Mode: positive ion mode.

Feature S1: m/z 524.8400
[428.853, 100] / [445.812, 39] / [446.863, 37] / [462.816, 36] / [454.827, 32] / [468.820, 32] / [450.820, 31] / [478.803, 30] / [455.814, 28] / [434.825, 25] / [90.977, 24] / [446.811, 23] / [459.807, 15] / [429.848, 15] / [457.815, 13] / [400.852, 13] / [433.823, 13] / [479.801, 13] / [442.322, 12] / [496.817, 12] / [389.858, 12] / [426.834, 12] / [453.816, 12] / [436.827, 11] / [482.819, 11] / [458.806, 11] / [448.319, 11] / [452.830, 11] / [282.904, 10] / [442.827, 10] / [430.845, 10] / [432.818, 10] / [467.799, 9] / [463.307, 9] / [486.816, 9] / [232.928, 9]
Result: Likely inorganic or metal-containing ion. (p = 0.65). tR 2.6 min.

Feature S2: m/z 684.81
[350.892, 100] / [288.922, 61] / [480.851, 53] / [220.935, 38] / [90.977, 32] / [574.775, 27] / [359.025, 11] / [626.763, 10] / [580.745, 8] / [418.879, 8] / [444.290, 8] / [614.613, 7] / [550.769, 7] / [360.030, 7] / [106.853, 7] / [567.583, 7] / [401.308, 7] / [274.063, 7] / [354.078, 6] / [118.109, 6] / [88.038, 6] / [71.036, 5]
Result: Likely inorganic or metal-containing ion. (p = 0.80). tR 2.6 min.

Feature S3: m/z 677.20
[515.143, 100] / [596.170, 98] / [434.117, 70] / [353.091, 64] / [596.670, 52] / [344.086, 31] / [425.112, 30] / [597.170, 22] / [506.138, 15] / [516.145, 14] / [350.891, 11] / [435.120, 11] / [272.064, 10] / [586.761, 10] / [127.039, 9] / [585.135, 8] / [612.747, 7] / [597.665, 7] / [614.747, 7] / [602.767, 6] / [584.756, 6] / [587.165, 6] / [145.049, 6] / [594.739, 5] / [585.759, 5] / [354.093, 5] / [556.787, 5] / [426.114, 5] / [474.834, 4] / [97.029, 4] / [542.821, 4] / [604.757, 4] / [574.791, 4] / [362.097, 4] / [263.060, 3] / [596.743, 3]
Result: Unassigned. tR 2.7 min.

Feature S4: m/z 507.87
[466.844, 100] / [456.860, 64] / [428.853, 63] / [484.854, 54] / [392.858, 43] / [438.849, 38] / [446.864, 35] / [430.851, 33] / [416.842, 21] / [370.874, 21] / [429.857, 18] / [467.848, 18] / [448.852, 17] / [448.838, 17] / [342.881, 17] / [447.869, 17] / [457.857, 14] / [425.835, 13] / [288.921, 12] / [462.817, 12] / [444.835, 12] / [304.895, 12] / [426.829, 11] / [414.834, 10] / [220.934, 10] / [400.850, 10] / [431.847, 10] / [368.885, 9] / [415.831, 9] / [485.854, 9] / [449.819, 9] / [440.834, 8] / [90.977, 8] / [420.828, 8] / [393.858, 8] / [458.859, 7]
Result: Likely inorganic or metal-containing ion. (p = 0.80). tR 2.5 min.

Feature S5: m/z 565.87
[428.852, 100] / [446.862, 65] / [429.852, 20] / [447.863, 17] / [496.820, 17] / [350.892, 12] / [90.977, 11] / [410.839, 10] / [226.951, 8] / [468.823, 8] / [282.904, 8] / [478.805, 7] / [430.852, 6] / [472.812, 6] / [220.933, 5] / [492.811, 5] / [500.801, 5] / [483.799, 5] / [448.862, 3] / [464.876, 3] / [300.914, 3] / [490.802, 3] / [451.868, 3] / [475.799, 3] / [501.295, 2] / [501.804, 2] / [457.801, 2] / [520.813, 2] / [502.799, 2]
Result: Likely inorganic or metal-containing ion. (p = 0.80). tR 2.6 min.

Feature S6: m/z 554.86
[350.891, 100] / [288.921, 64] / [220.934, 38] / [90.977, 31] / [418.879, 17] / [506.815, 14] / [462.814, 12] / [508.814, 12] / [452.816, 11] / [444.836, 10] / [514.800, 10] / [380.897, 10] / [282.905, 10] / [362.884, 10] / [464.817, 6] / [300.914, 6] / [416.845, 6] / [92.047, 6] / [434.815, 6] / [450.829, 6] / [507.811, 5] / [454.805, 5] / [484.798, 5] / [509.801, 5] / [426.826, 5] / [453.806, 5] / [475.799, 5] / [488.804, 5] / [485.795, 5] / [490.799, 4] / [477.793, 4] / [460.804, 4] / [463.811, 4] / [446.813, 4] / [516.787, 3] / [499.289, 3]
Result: Likely inorganic or metal-containing ion. (p = 0.80). tR 2.8 min.

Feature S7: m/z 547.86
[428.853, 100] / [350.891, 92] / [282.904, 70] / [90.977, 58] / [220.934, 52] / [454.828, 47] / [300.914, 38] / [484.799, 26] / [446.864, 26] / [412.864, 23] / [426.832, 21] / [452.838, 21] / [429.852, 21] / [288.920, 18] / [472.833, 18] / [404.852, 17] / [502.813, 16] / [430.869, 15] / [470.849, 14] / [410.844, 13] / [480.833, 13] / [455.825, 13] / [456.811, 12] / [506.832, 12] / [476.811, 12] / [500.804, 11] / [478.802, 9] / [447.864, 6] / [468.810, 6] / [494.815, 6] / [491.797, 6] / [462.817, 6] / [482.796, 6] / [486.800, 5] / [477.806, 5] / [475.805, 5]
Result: Likely inorganic or metal-containing ion. (p = 0.80). tR 2.7 min.

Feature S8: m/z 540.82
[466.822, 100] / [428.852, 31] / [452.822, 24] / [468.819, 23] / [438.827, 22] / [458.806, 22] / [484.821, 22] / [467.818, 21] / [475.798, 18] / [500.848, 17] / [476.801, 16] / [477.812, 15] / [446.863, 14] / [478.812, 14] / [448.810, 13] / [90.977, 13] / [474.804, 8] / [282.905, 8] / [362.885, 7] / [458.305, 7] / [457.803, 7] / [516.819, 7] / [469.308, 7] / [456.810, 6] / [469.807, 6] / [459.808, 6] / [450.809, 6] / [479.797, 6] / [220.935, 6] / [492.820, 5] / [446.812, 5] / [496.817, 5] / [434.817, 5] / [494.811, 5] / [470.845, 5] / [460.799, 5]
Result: Likely inorganic or metal-containing ion. (p = 0.80). tR 2.7 min.

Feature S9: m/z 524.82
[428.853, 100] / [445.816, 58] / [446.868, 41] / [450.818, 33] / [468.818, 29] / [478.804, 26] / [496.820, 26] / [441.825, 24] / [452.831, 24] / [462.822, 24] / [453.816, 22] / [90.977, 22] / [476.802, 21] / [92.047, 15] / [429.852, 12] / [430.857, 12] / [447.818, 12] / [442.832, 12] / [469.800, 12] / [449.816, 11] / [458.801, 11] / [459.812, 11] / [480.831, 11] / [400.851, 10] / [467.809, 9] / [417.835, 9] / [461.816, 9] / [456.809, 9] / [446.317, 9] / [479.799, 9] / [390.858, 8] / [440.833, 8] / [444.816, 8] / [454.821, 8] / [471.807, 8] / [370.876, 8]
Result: Likely inorganic or metal-containing ion. (p = 0.65). tR 2.7 min.

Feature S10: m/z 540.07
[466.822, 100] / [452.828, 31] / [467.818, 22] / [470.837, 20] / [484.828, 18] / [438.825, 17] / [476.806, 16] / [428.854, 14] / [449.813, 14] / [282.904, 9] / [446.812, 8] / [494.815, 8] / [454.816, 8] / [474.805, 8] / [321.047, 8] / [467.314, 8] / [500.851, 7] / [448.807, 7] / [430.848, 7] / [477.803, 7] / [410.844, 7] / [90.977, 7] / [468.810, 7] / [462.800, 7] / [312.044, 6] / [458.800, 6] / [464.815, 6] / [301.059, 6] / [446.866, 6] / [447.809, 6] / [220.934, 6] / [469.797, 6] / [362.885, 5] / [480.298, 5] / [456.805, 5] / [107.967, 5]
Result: Likely inorganic or metal-containing ion. (p = 0.65). tR 2.8 min.

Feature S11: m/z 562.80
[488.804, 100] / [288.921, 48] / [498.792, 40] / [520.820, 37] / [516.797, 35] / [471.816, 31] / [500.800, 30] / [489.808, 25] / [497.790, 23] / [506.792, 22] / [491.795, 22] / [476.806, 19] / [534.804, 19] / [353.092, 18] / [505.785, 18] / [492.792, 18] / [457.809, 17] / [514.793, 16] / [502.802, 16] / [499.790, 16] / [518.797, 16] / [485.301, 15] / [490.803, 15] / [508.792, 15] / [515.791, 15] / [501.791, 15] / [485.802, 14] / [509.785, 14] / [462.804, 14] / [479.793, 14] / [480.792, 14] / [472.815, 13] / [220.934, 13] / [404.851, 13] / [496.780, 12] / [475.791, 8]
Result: Likely inorganic or metal-containing ion. (p = 0.80). tR 2.7 min.

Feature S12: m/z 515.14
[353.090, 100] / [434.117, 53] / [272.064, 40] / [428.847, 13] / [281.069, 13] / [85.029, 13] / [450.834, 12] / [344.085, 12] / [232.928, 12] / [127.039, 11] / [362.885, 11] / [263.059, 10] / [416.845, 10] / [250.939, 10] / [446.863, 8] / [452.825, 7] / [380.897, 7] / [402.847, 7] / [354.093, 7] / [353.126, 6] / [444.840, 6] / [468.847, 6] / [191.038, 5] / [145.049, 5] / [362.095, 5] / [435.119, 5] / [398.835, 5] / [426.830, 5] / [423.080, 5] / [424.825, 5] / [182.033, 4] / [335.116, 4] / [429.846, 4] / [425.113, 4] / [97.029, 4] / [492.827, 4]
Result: Fragments with one fitting formula: 85.029 C4H5O2+. tR 2.7 min.

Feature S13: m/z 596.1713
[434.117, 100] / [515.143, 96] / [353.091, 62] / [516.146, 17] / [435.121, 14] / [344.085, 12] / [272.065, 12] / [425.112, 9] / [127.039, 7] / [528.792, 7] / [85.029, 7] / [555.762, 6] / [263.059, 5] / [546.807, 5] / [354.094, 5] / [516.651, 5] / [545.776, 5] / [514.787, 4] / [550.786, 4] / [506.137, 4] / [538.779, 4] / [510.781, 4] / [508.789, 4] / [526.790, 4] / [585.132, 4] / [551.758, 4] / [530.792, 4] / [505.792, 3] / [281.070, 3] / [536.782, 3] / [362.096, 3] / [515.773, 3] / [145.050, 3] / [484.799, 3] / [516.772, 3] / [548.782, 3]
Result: Fragments with one fitting formula: 85.029 C4H5O2+. tR 2.7 min.

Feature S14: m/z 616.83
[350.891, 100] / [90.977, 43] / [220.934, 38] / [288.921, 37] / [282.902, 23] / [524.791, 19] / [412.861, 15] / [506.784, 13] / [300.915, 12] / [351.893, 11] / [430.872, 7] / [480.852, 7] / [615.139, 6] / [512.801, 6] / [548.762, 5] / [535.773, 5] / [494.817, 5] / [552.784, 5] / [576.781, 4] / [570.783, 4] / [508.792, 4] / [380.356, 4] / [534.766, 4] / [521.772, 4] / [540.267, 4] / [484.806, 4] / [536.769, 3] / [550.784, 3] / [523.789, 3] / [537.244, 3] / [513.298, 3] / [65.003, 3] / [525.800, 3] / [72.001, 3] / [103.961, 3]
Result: Likely inorganic or metal-containing ion. (p = 0.80). tR 2.6 min.

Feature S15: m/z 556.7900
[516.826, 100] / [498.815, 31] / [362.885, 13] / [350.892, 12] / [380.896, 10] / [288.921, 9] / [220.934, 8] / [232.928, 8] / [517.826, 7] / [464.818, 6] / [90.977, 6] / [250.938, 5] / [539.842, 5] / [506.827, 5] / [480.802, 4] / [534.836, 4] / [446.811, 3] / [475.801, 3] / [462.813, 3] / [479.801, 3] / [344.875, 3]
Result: Likely inorganic or metal-containing ion. (p = 0.80). tR 2.6 min.

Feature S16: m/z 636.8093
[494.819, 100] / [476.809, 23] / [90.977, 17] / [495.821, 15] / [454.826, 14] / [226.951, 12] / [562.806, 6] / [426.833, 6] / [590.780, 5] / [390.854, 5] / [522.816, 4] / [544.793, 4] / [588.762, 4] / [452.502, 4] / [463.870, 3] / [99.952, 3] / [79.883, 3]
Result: Likely inorganic or metal-containing ion. (p = 0.80). tR 2.5 min.

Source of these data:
Source: Nostoc punctiforme
Instrument: Q Exactive
Study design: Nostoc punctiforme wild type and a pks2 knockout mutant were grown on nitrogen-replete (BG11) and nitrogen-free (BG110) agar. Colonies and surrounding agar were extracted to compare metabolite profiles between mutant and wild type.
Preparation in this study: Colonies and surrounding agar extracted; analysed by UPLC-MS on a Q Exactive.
Run details: strain: ATCC 29133 (PCC 73102); extract: colony and surrounding agar; genotype: pks2 knockout
Title: Nostoc punctiforme ATCC 29133
